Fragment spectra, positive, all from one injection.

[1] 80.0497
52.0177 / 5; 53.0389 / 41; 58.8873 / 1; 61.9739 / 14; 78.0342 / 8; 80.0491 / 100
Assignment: [M+H]+ of C5H5N; best candidate, uncertain: Pyridine, c1ccncc1.
Structure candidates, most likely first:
  56% Pyridine, c1ccncc1 as [M+H]+
  8% 1H-pyrrol-2-ylmethanol, OCc1ccc[nH]1 as [M+H-H2O]+
  5% 2,3-dihydropyridin-3-ol, OC1C=CC=NC1 as [M+H-H2O]+
  5% 3,4-dihydropyridin-4-ol, OC1C=CN=CC1 as [M+H-H2O]+
  4% 2H-pyrrol-4-ylmethanol, OCC1=CCN=C1 as [M+H-H2O]+
  22% something else
Assigned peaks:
  80.0491 precursor
  53.0389 C4H5+
  52.0177 C3H2N+

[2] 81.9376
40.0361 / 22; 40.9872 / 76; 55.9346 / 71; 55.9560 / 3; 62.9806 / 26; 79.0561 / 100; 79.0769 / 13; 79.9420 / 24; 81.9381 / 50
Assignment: Reads as inorganic or metal-containing ion.

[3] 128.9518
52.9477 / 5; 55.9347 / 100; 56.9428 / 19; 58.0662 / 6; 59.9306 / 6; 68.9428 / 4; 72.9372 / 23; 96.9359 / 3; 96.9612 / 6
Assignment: Reads as inorganic or metal-containing ion.

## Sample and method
Sample origin: Homo sapiens
Mass spectrometer: 6545 Q-TOF LC/MS
Sample metadata: dose: 20 uL injection
Study: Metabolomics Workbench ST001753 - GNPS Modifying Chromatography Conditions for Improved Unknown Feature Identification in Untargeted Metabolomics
Keywords: GNPS
